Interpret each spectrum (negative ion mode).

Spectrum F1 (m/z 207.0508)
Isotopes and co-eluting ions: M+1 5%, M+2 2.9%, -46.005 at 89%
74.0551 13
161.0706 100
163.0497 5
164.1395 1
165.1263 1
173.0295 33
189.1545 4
Best ion formula, uncertain: C7H11O7-. This ion alone may not settle the call. Some main peaks are unassigned, so the spectrum may be mixed. Observed at 1365 s. Energy setting: 35.

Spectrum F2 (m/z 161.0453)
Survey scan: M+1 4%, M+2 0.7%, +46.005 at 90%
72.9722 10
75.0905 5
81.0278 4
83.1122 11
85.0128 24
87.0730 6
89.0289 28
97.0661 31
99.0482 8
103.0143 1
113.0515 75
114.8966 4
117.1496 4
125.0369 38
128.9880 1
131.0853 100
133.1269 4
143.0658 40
Best ion formula, uncertain: C6H9O5-. This scan alone may not settle the call. Some main peaks are unassigned, so the spectrum may be mixed. Observed at 1363 s. Energy setting: 35.

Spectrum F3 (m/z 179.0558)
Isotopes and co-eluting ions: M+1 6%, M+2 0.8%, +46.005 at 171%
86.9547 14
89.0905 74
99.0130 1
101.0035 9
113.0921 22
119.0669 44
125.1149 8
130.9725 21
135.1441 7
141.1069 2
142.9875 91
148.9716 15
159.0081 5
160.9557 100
Best ion formula, uncertain: C6H11O6-. This ion alone may not settle the call. Some main peaks are unassigned, so the spectrum may be mixed. Observed at 1364 s. Energy setting: 35.

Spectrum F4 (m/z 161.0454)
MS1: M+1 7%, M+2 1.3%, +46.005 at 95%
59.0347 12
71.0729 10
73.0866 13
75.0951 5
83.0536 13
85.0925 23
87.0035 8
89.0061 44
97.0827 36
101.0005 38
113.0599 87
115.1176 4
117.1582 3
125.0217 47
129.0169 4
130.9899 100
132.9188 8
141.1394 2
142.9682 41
Best ion formula, uncertain: C6H9O5-. This scan alone may not settle the call. Some main peaks are unassigned, so the spectrum may be mixed. Observed at 1372 s. Energy setting: 35.

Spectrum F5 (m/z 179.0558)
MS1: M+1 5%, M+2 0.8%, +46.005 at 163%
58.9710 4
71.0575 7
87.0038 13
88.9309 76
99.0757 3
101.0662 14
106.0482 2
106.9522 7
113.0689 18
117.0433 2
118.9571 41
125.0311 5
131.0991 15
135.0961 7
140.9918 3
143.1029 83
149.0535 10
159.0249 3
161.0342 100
Best ion formula, uncertain: C6H11O6-. This scan alone may not settle the call. Some main peaks are unassigned, so the spectrum may be mixed. Observed at 1371 s. Energy setting: 35.

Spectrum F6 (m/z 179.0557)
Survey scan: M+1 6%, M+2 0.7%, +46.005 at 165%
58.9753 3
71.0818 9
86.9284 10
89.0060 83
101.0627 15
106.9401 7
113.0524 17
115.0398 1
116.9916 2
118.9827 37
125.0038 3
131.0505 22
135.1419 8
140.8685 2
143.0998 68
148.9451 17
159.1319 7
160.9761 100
Best ion formula, uncertain: C6H11O6-. This ion alone may not settle the call. Some main peaks are unassigned, so the spectrum may be mixed. Observed at 1366 s. Energy setting: 35.

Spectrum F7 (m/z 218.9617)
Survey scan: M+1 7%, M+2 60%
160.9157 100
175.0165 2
Best ion formula, uncertain: C8H5Cl2O3-. This scan alone may not settle the call. Some main peaks are unassigned, so the spectrum may be mixed. Observed at 1363 s. Energy setting: 35.

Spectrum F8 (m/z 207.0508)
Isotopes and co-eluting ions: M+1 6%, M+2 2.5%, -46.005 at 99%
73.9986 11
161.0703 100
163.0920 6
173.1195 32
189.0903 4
Best ion formula, uncertain: C7H11O7-. This ion alone may not settle the call. Some main peaks are unassigned, so the spectrum may be mixed. Observed at 1367 s. Energy setting: 35.

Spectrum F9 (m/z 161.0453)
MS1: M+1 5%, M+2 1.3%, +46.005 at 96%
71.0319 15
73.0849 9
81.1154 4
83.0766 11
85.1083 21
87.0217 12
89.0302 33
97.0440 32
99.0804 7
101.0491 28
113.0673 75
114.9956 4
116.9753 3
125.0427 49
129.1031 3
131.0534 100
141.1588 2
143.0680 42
Best ion formula, uncertain: C6H9O5-. This scan alone may not settle the call. Some main peaks are unassigned, so the spectrum may be mixed. Observed at 1371 s. Energy setting: 35.

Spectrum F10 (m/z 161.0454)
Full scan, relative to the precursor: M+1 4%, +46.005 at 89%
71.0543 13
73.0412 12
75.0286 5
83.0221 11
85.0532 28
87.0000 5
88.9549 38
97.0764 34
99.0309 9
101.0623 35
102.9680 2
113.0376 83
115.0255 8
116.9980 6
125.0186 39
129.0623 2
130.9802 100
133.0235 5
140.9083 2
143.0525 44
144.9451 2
Best ion formula, uncertain: C6H9O5-. This scan alone may not settle the call. Some main peaks are unassigned, so the spectrum may be mixed. Observed at 1362 s. Energy setting: 35.

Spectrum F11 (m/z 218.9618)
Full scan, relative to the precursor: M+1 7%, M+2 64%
160.9576 100 C6H3Cl2O- loss of C2H2O2
174.9957 3
Ion formula C8H5Cl2O3-; adduct and structure open. This scan alone may not settle the call. Observed at 1368 s. Energy setting: 35.

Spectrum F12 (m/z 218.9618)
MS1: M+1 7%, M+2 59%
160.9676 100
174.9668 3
Best ion formula, uncertain: C8H5Cl2O3-. Some main peaks are unassigned, so the spectrum may be mixed. Observed at 1372 s. Energy setting: 35.

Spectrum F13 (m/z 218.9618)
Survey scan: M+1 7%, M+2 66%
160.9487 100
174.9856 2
Ion formula C8H5Cl2O3-; adduct and structure open. This scan alone may not settle the call. Some main peaks are unassigned, so the spectrum may be mixed. Observed at 1361 s. Energy setting: 35.

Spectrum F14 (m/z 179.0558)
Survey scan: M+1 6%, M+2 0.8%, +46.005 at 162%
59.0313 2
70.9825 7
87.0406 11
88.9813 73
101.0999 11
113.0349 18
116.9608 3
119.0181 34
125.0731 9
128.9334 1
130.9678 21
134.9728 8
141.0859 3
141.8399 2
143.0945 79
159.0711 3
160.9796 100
Best ion formula, uncertain: C6H11O6-. This ion alone may not settle the call. Some main peaks are unassigned, so the spectrum may be mixed. Observed at 1368 s. Energy setting: 35.

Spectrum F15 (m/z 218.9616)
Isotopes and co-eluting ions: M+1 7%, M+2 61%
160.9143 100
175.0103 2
Best ion formula, uncertain: C8H5Cl2O3-. This scan alone may not settle the call. Some main peaks are unassigned, so the spectrum may be mixed. Observed at 1367 s. Energy setting: 35.

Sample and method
Listed for the study as a whole: Jatropha curcas, blank sample
Mass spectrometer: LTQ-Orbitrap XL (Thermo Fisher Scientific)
Sample: tissue: fruit; organism: Jatropha curcas; dev stage: stage 3
Study: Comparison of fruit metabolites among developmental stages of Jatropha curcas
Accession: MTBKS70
